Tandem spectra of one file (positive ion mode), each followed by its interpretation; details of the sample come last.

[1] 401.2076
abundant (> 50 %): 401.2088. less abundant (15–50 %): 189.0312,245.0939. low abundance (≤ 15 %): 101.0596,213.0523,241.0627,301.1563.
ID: Tentative formulas, best first: C22H29N2O5+, score 0.43; C20H34O6P+, score 0.20. Elutes at 518 s.

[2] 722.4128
abundant (> 50 %): 722.4130 [C42H57N3NaO6+ precursor]. less abundant (15–50 %): 213.1252,532.2782. low abundance (≤ 15 %): 191.1431 [C13H19O+].
ID: [M+Na]+ of C42H57N3O6; best candidate, uncertain: Antioxidant TH-1790, Cc1cc(C(C)(C)C)c(O)c(C)c1Cn1c(=O)n(Cc2c(C)cc(C(C)(C)C)c(O)c2C)c(=O)n(Cc2c(C)cc(C(C)(C)C)c(O)c2C)c1=O. Elutes at 648 s.
Possible structures for C42H57N3O6 [M+Na]+ (probability): 0.57 Antioxidant TH-1790, Cc1cc(C(C)(C)C)c(O)c(C)c1Cn1c(=O)n(Cc2c(C)cc(C(C)(C)C)c(O)c2C)c(=O)n(Cc2c(C)cc(C(C)(C)C)c(O)c2C)c1=O; 0.04 CCc1cc(Cn2c(=O)n(Cc3cc(CC)c(O)c(C(C)(C)C)c3)c(=O)n(Cc3cc(CC)c(O)c(C(C)(C)C)c3)c2=O)cc(C(C)(C)C)c1O; 0.04 CC(C)c1cc(Cn2c(=O)n(Cc3cc(C(C)C)c(O)c(C(C)C)c3)c(=O)n(Cc3cc(C(C)C)c(O)c(C(C)C)c3)c2=O)cc(C(C)C)c1O; 0.35 other

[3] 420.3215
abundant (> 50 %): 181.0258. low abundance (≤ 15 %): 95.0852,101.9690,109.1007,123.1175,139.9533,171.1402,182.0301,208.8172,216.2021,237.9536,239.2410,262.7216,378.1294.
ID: Best ion formula, uncertain: C24H42N3O3+. This ion alone may not settle the call. Elutes at 565 s.

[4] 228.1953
abundant (> 50 %): 95.0852 [C7H11+],109.1010 [C8H13+],175.1480 [C13H19+ (loss of 2 H2O + NH3)],193.1586 [C13H21O+ (loss of H2O + NH3)],210.1852 [C13H24NO+ (loss of H2O)],228.1958 [C13H26NO2+ precursor]. less abundant (15–50 %): 97.1009 [C7H13+],133.1012 [C10H13+ (loss of C3H13NO2)],151.1480 [C11H19+ (loss of C2H7NO2)],211.1693 [C13H23O2+ (loss of NH3)]. low abundance (≤ 15 %): 93.0695 [C7H9+],97.0646 [C6H9O+],111.0803 [C7H11O+],119.0854 [C9H11+],121.1011 [C9H13+],123.0803 [C8H11O+],123.1168 [C9H15+],135.1169 [C10H15+ (loss of C3H11NO2)],137.0961,147.1168 [C11H15+ (loss of C2H11NO2)],149.1324 [C11H17+ (loss of C2H9NO2)],151.1117 [C10H15O+ (loss of C3H11NO)].
ID: Composition C13H26NO2+; not identified further. This scan alone may not settle the call. Elutes at 585 s.

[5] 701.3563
abundant (> 50 %): 227.0681 [C7H16O6P+],363.1721,401.2089 [C20H34O6P+],575.3501. less abundant (15–50 %): 127.0155 [C2H8O4P+],197.0575 [C6H14O5P+],241.0626 [C11H14O4P+],245.0939 [C11H18O4P+]. low abundance (≤ 15 %): 101.0596,179.0468 [C6H12O4P+],189.0312 [C7H10O4P+],297.1256,301.1565,307.1096,345.1464,359.1409,415.2030,419.2347,519.2878,614.2707,670.3357,701.3584 [C35H59O10P2+ precursor].
ID: Best ion formula, uncertain: C35H59O10P2+. Elutes at 533 s.

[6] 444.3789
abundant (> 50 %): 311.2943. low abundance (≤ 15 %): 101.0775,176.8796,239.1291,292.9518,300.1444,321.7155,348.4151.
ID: Likely siloxane background ion. This scan alone may not settle the call. Elutes at 624 s.

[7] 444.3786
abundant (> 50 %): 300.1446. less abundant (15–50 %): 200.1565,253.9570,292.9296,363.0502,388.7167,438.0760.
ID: Best ion formula, uncertain: C24H50N3O4+. This scan alone may not settle the call. Elutes at 592 s.

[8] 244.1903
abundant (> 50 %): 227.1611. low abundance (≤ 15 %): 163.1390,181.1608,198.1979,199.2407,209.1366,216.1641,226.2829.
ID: Best ion formula, uncertain: C13H26NO3+. Elutes at 620 s.

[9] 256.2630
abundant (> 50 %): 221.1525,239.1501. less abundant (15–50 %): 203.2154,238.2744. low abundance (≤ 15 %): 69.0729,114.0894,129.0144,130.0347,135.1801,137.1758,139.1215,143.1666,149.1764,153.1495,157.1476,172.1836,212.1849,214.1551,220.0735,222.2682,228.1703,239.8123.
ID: Best ion formula, uncertain: C16H34NO+. This scan alone may not settle the call. Much of the strong signal is not assigned to this ion. Elutes at 583 s.

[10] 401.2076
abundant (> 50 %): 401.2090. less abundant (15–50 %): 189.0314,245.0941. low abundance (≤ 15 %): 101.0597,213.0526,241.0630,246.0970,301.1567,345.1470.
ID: Tentative formulas, best first: C22H29N2O5+, score 0.50. Elutes at 508 s.

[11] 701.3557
abundant (> 50 %): 401.2085 [C20H34O6P+]. less abundant (15–50 %): 241.0624 [C11H14O4P+],245.0936 [C11H18O4P+]. low abundance (≤ 15 %): 101.0595,189.0310 [C7H10O4P+],297.1252,301.1561,315.1359,345.1459,371.1980,701.3578 [C35H59O10P2+ precursor].
ID: Best ion formula, uncertain: C35H59O10P2+. Elutes at 513 s.

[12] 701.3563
abundant (> 50 %): 401.2085 [C20H34O6P+]. less abundant (15–50 %): 241.0623 [C11H14O4P+],245.0936 [C11H18O4P+]. low abundance (≤ 15 %): 101.0594,189.0310 [C7H10O4P+],297.1256,301.1562,313.1564,315.1355,345.1454,371.1976,701.3563 [C35H59O10P2+ precursor].
ID: Best ion formula, uncertain: C35H59O10P2+. Elutes at 524 s.

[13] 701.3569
abundant (> 50 %): 401.2088 [C20H34O6P+]. less abundant (15–50 %): 241.0626 [C11H14O4P+],245.0939 [C11H18O4P+]. low abundance (≤ 15 %): 101.0596,184.0734,189.0312 [C7H10O4P+],227.0680,297.1254,301.1562,313.1570,315.1358,345.1458,363.1720,371.1979,575.3508,701.3589 [C35H59O10P2+ precursor].
ID: Best ion formula, uncertain: C35H59O10P2+. Elutes at 543 s.

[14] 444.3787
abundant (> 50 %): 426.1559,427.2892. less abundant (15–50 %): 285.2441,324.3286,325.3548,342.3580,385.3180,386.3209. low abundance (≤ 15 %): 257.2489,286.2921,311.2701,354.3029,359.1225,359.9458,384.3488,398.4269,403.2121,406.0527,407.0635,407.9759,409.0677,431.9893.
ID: Best ion formula, uncertain: C24H50N3O4+. This scan alone may not settle the call. Elutes at 583 s.

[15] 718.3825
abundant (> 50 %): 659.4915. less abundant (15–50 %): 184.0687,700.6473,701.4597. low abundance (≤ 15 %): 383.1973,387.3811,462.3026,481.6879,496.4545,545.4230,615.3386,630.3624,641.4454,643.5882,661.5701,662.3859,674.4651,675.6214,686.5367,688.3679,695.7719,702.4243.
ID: Best ion formula, uncertain: C35H62NO10P2+. This ion alone may not settle the call. Much of the strong signal is not assigned to this ion. Elutes at 511 s.

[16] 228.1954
abundant (> 50 %): 95.0853 [C7H11+],109.1011 [C8H13+],175.1481 [C13H19+ (loss of 2 H2O + NH3)],193.1587 [C13H21O+ (loss of H2O + NH3)],210.1853 [C13H24NO+ (loss of H2O)],228.1959 [C13H26NO2+ precursor]. less abundant (15–50 %): 97.1010 [C7H13+],119.0855 [C9H11+],133.1013 [C10H13+ (loss of C3H13NO2)],151.1482 [C11H19+ (loss of C2H7NO2)],211.1694 [C13H23O2+ (loss of NH3)]. low abundance (≤ 15 %): 93.0696 [C7H9+],97.0646 [C6H9O+],111.0803 [C7H11O+],123.0803 [C8H11O+],123.1169 [C9H15+],129.0911 [C7H13O2+ (loss of C6H13N)],135.1169 [C10H15+ (loss of C3H11NO2)],137.0962,147.1169 [C11H15+ (loss of C2H11NO2)],149.1325 [C11H17+ (loss of C2H9NO2)],151.1119 [C10H15O+ (loss of C3H11NO)].
ID: Composition C13H26NO2+; not identified further. This scan alone may not settle the call. Elutes at 618 s.

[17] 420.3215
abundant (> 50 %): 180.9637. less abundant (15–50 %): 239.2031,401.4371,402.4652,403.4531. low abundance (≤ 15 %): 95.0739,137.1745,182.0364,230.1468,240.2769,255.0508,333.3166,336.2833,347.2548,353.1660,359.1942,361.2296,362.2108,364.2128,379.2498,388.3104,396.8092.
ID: Best ion formula, uncertain: C24H42N3O3+. This ion alone may not settle the call. Much of the strong signal is not assigned to this ion. Elutes at 565 s.

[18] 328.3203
abundant (> 50 %): 311.2941 [C20H39O2+ (loss of NH3)],328.3208 [C20H42NO2+ precursor]. less abundant (15–50 %): 310.3102 [C20H40NO+ (loss of H2O)]. low abundance (≤ 15 %): 95.0852 [C7H11+],97.1008 [C7H13+],100.1116,109.1010 [C8H13+],111.1166 [C8H15+],123.1168 [C9H15+],125.1325,137.1323,215.0703,249.2582,255.2322,267.2680 [C18H35O+ (loss of C2H7NO)].
ID: [M+H]+ of C20H41NO2; probably NAE 18:0, CCCCCCCCCCCCCCCCCC(=O)NCCO or a near isomer. Elutes at 650 s.
Possible structures for C20H41NO2 [M+H]+ (probability): 0.70 NAE 18:0, CCCCCCCCCCCCCCCCCC(=O)NCCO; 0.30 other

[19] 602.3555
abundant (> 50 %): 602.3560 [C34H49N3NaO5+ precursor]. less abundant (15–50 %): 166.0223 [C4H5N3NaO3+],219.1743,384.1893. low abundance (≤ 15 %): 133.0858,241.1562.
ID: Likely Cn1c(=O)n(Cc2cc(C(C)(C)C)c(O)c(C(C)(C)C)c2)c(=O)n(Cc2cc(C(C)(C)C)c(O)c(C(C)(C)C)c2)c1=O (C34H49N3O5, [M+Na]+). Elutes at 558 s.
Possible structures for C34H49N3O5 [M+Na]+ (probability): 0.77 Cn1c(=O)n(Cc2cc(C(C)(C)C)c(O)c(C(C)(C)C)c2)c(=O)n(Cc2cc(C(C)(C)C)c(O)c(C(C)(C)C)c2)c1=O; 0.23 other

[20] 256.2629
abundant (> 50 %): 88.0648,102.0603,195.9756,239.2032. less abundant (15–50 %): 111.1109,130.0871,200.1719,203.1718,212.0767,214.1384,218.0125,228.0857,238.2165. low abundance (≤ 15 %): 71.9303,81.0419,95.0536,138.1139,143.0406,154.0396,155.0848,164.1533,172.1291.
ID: Best ion formula, uncertain: C16H34NO+. This scan alone may not settle the call. Elutes at 571 s.

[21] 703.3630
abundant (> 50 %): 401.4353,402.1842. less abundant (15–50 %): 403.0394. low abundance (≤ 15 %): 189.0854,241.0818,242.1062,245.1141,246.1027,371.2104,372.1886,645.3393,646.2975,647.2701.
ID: Best ion formula, uncertain: C35H59O10P2+. The selected precursor is its M+2 isotope peak. Elutes at 506 s.

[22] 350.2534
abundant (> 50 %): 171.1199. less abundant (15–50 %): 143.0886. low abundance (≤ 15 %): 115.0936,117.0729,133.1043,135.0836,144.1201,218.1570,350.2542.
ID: Tentative formulas, best first: C21H36NOS+, score 0.41. Elutes at 640 s.

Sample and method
Sample origin: Homo sapiens
Instrument: LTQ Velos ETD
Run details: method: lipidomics LC-MS/MS positive mode; material: cerebrospinal fluid; clinical group: reference population (no known metabolic disease)
Project: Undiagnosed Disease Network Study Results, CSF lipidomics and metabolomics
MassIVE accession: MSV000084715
